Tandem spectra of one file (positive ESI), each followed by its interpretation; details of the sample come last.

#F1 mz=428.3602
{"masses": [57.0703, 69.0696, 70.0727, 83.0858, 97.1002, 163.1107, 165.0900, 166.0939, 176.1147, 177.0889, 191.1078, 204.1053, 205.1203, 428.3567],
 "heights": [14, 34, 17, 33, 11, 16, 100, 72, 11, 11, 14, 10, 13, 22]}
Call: Fragments with one fitting formula: 97.1002 C7H13+, 83.0858 C6H11+, 69.0696 C5H9+, 57.0703 C4H9+. Formula: undetermined. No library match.

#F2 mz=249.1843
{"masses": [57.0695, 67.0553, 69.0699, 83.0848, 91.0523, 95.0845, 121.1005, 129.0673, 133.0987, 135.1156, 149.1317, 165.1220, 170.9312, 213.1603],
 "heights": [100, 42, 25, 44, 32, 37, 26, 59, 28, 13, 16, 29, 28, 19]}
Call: Ion formula probably C16H25O2+. Confidence 0.77.
Assigned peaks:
- 149.1317 = C11H17+
- 135.1156 = C10H15+
- 121.1005 = C9H13+
- 95.0845 = C7H11+
- 83.0848 = C6H11+
- 69.0699 = C5H9+
- 67.0553 = C5H7+
- 57.0695 = C4H9+

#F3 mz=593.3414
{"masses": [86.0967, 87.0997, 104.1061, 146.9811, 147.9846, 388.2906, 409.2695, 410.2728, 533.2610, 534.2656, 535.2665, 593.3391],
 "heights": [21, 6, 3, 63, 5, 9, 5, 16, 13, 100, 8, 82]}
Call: Neutral losses: C3H9N to 534.2656. Fragments with one fitting formula: 86.0967 C5H12N+. Formula: undetermined. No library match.

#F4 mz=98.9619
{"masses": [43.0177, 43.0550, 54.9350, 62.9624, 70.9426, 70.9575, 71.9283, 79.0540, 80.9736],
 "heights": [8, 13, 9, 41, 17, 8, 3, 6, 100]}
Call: Likely inorganic or metal-containing ion. Confidence 0.80.

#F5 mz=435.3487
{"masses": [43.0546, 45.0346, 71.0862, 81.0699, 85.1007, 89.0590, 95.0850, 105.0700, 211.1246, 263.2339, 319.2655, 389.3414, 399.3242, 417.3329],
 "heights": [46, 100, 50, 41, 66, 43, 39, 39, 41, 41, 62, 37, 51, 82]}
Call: Ion formula probably C27H47O4+. Confidence 0.86.
Assigned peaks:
- 417.3329 = C27H45O3+ (H2O lost)
- 399.3242 = C27H43O2+ (2 H2O lost)
- 389.3414 = C26H45O2+ (CH2O2 lost)
- 105.0700 = C8H9+
- 95.0850 = C7H11+
- 85.1007 = C6H13+
- 81.0699 = C6H9+
- 71.0862 = C5H11+
- 45.0346 = C2H5O+
- 43.0546 = C3H7+

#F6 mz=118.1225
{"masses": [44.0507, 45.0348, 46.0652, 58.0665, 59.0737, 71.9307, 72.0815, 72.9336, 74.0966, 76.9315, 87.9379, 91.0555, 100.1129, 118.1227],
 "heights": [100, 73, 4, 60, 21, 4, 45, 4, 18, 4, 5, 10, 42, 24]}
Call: Ion formula probably C6H16NO+. The call may need more than this one scan.

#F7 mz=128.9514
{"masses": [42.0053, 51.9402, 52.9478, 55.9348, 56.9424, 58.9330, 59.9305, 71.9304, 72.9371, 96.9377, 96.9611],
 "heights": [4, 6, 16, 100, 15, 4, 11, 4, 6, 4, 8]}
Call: Likely inorganic or metal-containing ion. Confidence 0.80.

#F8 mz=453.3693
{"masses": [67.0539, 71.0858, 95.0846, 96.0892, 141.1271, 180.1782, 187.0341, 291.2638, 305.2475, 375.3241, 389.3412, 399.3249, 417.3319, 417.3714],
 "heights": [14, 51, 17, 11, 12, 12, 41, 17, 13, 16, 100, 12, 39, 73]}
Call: Fragments with one fitting formula: 71.0858 C5H11+, 67.0539 C5H7+. Formula: undetermined. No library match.

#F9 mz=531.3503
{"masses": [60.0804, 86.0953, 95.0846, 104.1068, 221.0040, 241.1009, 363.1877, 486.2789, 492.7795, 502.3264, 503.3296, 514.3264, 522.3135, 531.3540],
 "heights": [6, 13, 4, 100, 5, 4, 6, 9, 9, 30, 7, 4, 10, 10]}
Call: Fragments with one fitting formula: 104.1068 C5H14NO+, 86.0953 C5H12N+, 60.0804 C3H10N+. Formula: undetermined. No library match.

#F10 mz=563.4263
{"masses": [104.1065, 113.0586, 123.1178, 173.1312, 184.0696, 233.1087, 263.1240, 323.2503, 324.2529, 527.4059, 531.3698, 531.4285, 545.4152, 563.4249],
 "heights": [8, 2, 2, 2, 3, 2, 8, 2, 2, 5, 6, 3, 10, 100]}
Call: Neutral losses: H2O to 545.4152, 2 H2O to 527.4059. Fragments with one fitting formula: 123.1178 C9H15+, 104.1065 C5H14NO+. Formula: undetermined. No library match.

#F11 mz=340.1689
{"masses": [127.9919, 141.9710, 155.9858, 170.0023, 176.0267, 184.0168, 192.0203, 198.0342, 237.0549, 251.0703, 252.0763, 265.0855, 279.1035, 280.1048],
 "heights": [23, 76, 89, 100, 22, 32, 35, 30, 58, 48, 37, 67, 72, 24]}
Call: Ranked ion formulas (unconfirmed): C16H26N3O3S+ (score 0.14, explains 72%). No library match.

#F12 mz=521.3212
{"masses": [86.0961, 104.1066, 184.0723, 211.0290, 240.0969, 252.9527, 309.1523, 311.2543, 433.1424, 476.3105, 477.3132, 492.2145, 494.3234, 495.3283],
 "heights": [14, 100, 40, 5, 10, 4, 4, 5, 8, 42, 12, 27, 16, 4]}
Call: Fragments with one fitting formula: 104.1066 C5H14NO+, 86.0961 C5H12N+. Formula: undetermined. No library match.

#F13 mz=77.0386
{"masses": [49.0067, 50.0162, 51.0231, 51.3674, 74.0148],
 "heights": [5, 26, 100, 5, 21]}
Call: Ion formula probably C6H5+. Confidence 0.78.
Assigned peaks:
- 51.0231 = C4H3+ (C2H2 lost)
- 50.0162 = C4H2+•
- 49.0067 = C4H+ (C2H4 lost)

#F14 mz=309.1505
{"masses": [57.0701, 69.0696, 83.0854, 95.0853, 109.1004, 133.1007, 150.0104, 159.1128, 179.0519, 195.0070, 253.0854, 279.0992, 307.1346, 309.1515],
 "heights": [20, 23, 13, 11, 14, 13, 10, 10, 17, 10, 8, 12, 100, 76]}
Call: Fragments with one fitting formula: 133.1007 C10H13+, 95.0853 C7H11+, 83.0854 C6H11+, 69.0696 C5H9+, 57.0701 C4H9+. Ranked ion formulas (unconfirmed): C20H21O3+ (score 0.35, explains 75%). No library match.

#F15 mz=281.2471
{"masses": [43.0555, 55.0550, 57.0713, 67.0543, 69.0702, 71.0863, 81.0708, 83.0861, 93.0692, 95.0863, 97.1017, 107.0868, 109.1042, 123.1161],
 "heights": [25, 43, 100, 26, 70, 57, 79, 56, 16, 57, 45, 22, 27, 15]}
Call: The ion is C18H33O2+. Confidence 1.00.
Assigned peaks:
- 123.1161 = C9H15+
- 97.1017 = C7H13+
- 95.0863 = C7H11+
- 93.0692 = C7H9+
- 83.0861 = C6H11+
- 81.0708 = C6H9+
- 71.0863 = C5H11+
- 69.0702 = C5H9+
- 67.0543 = C5H7+
- 55.0550 = C4H7+
Possible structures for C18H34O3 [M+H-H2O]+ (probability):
- 10-Oxooctadecanoic acid, CCCCCCCCC(=O)CCCCCCCCC(=O)O: 0.30
- FA 18:1+1O, CCCCCCCCC1OC1CCCCCCCC(=O)O: 0.03
- other: 0.67

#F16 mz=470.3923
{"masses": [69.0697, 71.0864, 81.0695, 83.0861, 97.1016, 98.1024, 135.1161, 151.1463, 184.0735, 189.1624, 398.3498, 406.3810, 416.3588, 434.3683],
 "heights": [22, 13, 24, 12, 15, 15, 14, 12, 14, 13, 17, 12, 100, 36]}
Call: Neutral losses: 2 H2O to 434.3683, 3 H2O to 416.3588. Fragments with one fitting formula: 97.1016 C7H13+, 83.0861 C6H11+, 81.0695 C6H9+, 71.0864 C5H11+, 69.0697 C5H9+. Formula: undetermined. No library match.

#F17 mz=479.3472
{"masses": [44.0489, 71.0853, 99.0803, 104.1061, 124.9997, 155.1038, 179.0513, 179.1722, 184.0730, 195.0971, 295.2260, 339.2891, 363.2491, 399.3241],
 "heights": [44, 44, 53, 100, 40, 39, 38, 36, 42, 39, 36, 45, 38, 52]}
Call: Fragments with one fitting formula: 104.1061 C5H14NO+, 71.0853 C5H11+, 44.0489 C2H6N+. Formula: undetermined. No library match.

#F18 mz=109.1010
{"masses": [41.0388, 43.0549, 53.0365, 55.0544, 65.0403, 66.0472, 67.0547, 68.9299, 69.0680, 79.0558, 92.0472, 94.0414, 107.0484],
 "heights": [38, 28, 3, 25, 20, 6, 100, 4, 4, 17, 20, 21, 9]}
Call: Ion formula probably C8H13+. The call may need more than this one scan. Confidence 0.80.
Assigned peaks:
- 67.0547 = C5H7+ (C3H6 lost)
- 55.0544 = C4H7+ (C4H6 lost)
- 43.0549 = C3H7+ (C5H6 lost)
- 41.0388 = C3H5+ (C5H8 lost)

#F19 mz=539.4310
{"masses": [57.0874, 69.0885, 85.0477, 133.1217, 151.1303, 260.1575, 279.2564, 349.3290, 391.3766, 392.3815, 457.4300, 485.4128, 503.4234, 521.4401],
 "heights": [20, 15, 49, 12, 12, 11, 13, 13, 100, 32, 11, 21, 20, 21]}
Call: Fragments with one fitting formula: 133.1217 C7H17O2+. Formula: undetermined. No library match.

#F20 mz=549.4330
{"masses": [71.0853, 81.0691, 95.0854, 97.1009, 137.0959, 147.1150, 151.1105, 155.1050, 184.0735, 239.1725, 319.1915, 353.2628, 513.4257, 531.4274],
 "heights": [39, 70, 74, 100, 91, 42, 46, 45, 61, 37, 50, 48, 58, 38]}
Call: Fragments with one fitting formula: 97.1009 C7H13+, 95.0854 C7H11+, 71.0853 C5H11+. Formula: undetermined. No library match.

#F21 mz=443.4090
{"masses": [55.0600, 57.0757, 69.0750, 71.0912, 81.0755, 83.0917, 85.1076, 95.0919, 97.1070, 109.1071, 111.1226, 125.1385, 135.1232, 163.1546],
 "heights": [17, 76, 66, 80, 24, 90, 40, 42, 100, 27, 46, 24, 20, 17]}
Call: The ion is C27H55O4+. A better scan would help confirm this. Much of the strong signal is not assigned to this ion.

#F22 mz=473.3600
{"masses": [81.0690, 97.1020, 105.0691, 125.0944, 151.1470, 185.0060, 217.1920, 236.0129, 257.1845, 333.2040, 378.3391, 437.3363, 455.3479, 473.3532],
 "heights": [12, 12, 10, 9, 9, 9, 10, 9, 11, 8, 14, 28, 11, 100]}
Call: Neutral losses: H2O to 455.3479, 2 H2O to 437.3363. Fragments with one fitting formula: 97.1020 C7H13+. Formula: undetermined. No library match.

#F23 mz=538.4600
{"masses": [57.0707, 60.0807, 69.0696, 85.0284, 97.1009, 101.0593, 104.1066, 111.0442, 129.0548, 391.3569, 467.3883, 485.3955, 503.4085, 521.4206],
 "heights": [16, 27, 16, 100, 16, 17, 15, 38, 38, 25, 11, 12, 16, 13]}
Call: Fragments with one fitting formula: 104.1066 C5H14NO+, 97.1009 C7H13+, 85.0284 C4H5O2+, 69.0696 C5H9+, 60.0807 C3H10N+, 57.0707 C4H9+. Formula: undetermined. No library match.

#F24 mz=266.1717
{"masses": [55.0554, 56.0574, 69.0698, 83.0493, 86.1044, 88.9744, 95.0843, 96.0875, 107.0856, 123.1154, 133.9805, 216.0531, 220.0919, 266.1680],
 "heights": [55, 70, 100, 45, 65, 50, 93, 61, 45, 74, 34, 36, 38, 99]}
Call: Fragments with one fitting formula: 69.0698 C5H9+. Formula: undetermined. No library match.

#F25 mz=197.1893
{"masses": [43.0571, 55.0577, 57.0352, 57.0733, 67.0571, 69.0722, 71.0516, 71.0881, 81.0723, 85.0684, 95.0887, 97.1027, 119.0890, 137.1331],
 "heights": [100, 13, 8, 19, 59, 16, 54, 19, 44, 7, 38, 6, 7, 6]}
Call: Ion formula probably C13H25O+. The call may need more than this one scan. Much of the strong signal is not assigned to this ion.

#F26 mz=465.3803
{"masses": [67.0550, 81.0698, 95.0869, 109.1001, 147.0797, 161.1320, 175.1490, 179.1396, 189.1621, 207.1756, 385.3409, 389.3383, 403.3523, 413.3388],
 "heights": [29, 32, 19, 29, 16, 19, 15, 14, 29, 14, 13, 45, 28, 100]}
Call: Fragments with one fitting formula: 161.1320 C12H17+, 81.0698 C6H9+, 67.0550 C5H7+. Ranked ion formulas (unconfirmed): C26H49N4O3+ (score 0.09, explains 84%). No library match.

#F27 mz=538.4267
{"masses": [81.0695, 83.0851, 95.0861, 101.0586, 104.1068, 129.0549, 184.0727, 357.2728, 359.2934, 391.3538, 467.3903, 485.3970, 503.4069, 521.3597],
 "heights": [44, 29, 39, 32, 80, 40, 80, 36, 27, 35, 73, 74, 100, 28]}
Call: Fragments with one fitting formula: 104.1068 C5H14NO+, 95.0861 C7H11+, 83.0851 C6H11+, 81.0695 C6H9+. Formula: undetermined. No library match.

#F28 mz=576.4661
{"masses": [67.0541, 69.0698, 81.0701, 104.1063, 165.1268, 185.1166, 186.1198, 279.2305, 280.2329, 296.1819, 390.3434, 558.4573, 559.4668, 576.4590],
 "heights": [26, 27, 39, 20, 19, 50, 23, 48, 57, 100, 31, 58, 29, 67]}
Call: Neutral losses: H2O to 558.4573. Fragments with one fitting formula: 104.1063 C5H14NO+, 81.0701 C6H9+, 69.0698 C5H9+, 67.0541 C5H7+. Formula: undetermined. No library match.

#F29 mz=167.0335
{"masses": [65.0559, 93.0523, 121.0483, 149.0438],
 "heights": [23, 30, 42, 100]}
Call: Likely siloxane background ion. Confidence 0.95.

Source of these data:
Source: Homo sapiens
Instrument: 6545 Q-TOF LC/MS
Study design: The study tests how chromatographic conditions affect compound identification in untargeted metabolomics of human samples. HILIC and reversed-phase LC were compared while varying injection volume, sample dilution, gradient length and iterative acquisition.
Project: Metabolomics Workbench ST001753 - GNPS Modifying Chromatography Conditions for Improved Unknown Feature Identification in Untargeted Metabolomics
Tags: GNPS
